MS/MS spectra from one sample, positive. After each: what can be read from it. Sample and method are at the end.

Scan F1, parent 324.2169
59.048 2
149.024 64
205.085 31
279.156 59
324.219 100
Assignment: Ion formula probably C18H30NO4+. This scan alone may not settle the call. Retention 570 s.

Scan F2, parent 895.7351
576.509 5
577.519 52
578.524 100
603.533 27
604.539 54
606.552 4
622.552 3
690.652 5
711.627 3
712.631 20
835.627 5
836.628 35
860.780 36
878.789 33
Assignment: Ion formula probably C55H100NaO7+. Retention 577 s.

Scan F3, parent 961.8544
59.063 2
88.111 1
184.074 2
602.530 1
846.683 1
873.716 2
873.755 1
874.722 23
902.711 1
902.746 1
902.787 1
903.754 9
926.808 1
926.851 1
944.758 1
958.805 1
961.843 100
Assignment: Composition C59H113N2O7+; not identified further. This ion alone may not settle the call. Retention 584 s.

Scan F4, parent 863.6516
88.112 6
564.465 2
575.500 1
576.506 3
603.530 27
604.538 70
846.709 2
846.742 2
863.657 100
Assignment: Ion formula probably C53H92KO6+. Retention 589 s.
Annotated peaks: m/z 863.657 C53H92KO6+ precursor; m/z 604.538 C41H73K+•

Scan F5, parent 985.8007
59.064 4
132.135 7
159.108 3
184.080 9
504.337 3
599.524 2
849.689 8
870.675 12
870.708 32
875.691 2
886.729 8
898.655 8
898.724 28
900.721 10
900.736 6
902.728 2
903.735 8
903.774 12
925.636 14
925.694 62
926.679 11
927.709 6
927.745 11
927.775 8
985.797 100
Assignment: Ion formula probably C63H105N2O6+. This ion alone may not settle the call. Estimated probability 0.81. Retention 599 s.
Annotated peaks: m/z 985.797 C63H105N2O6+ precursor; m/z 927.775 C62H103O5+; m/z 927.745 C61H99O6+; m/z 903.735 C61H95N2O3+; m/z 900.721 C62H94NO3+; m/z 898.724 C59H96NO5+; m/z 886.729 C58H96NO5+; m/z 870.675 C57H90O6+•

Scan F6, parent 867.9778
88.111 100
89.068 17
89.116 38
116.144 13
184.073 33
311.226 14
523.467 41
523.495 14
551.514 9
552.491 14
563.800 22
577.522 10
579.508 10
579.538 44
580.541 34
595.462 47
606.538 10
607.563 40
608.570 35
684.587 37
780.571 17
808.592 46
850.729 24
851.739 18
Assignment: Small ions: 116.144 C7H18N+, 88.111 C5H14N+. No formula scored well. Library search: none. Retention 604 s.

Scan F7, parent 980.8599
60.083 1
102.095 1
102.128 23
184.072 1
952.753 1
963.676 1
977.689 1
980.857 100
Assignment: Ion formula probably C63H114NO6+. This scan alone may not settle the call. Estimated probability 0.75. Retention 607 s.

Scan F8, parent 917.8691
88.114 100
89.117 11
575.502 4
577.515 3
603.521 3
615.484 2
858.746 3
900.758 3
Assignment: Ion formula probably C59H114NO5+. The selected precursor is its M+1 isotope peak. Retention 612 s.

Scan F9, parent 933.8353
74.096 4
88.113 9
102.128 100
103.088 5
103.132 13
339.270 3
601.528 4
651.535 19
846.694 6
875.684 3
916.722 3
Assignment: Small ions: 102.128 C6H16N+, 88.113 C5H14N+. No formula scored well. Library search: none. Retention 625 s.

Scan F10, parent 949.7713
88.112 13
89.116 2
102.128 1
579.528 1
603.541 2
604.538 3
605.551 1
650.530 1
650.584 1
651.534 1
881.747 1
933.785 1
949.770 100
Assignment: Small ions: 102.128 C6H16N+, 88.112 C5H14N+. No formula scored well. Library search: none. Retention 645 s.

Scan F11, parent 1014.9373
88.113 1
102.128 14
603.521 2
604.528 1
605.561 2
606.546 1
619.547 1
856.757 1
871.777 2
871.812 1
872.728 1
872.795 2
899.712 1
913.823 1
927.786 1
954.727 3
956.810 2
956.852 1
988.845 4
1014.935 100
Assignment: Ion formula probably C65H124NO6+. This scan alone may not settle the call. Estimated probability 0.74. Retention 655 s.
Annotated peaks: m/z 1014.935 C65H124NO6+ precursor; m/z 913.823 C59H109O6+; m/z 871.812 C57H107O5+; m/z 871.777 C56H103O6+; m/z 606.546 C38H72NO4+; m/z 604.528 C38H70NO4+; m/z 603.521 C38H69NO4+•

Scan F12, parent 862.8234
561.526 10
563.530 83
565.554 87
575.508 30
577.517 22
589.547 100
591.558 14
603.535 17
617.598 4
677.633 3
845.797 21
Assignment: Composition C55H108NO5+; not identified further. Likely class: Glycerolipids. Estimated probability 1.00. Retention 662 s.
Annotated peaks: m/z 845.797 C55H105O5+; m/z 577.517 C37H69O4+; m/z 565.554 C37H73O3+; m/z 561.526 C37H69O3+

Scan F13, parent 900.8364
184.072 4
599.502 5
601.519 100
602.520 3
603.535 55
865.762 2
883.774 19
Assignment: Ion formula probably C58H110NO5+. This ion alone may not settle the call. Estimated probability 0.62. Retention 664 s.
Annotated peaks: m/z 603.535 C39H71O4+; m/z 601.519 C39H69O4+

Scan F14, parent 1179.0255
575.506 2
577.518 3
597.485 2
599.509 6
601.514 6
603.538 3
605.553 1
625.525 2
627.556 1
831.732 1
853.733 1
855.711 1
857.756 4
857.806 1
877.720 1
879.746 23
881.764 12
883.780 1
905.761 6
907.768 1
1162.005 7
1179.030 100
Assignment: Ion formula probably C75H136NO8+. Estimated probability 0.66. Retention 665 s.
Annotated peaks: m/z 1179.030 C75H136NO8+ precursor; m/z 1162.005 C75H133O8+; m/z 905.761 C59H101O6+; m/z 879.746 C57H99O6+; m/z 857.756 C55H101O6+

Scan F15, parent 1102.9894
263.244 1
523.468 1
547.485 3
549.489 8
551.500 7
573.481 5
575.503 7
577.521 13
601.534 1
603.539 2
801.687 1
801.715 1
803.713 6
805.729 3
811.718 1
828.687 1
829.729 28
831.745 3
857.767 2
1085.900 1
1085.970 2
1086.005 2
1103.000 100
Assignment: Ion formula probably C69H132NO8+. Retention 670 s.

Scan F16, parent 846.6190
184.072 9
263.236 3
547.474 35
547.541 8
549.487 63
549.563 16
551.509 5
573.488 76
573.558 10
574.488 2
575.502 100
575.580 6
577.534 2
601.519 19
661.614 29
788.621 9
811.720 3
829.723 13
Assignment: Ion formula probably C46H89NO10P+. Likely class: Glycerophospholipids. Estimated probability 0.89. Retention 674 s.
Annotated peaks: m/z 661.614 C43H81O4+; m/z 601.519 C39H69O4+; m/z 575.502 C37H67O4+; m/z 573.558 C39H73O2+; m/z 573.488 C37H65O4+; m/z 549.563 C37H73O2+; m/z 549.487 C35H65O4+; m/z 547.541 C37H71O2+; m/z 547.474 C35H63O4+; m/z 184.072 C5H15NO4P+

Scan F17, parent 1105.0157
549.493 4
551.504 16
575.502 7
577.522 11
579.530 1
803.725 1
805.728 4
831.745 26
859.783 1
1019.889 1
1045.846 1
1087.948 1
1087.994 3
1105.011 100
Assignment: [M+NH4]+ of C69H130O8: CCCCCCCCC=CCCCCCCCC(=O)OC(CCCCCCCCC)CCCCCC(=O)OCC(COC(=O)CCCCCCCCCCCCCCC)OC(=O)CCCCCCCCCCCCCCC, or an isomer much like it. Retention 680 s.

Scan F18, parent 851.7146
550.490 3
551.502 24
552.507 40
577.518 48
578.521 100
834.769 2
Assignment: Ion formula probably C53H96NaO6+. Retention 688 s.

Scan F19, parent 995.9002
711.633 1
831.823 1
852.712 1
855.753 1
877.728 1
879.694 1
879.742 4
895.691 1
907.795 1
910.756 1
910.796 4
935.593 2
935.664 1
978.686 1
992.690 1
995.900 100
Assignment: Composition C63H120NaO6+; not identified further. This ion alone may not settle the call. Retention 716 s.

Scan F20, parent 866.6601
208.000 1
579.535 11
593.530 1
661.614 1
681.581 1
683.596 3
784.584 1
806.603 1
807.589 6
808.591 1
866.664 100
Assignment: Likely the lipid PC 40:1 (C48H94NO8P, [M+Na]+). Estimated probability 0.79. Retention 749 s.
Annotated peaks: m/z 866.664 C48H94NNaO8P+ precursor; m/z 807.589 C45H85NaO8P+; m/z 806.603 C45H86NNaO7P+; m/z 661.614 C43H81O4+

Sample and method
Sample origin: Mus musculus
Study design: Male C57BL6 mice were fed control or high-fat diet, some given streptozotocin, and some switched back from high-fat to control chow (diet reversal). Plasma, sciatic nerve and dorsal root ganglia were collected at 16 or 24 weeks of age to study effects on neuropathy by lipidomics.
Strain: C57BL/6
Material: sciatic nerve
Time: 16 weeks of age
Treatment: high-fat diet plus streptozotocin
Title: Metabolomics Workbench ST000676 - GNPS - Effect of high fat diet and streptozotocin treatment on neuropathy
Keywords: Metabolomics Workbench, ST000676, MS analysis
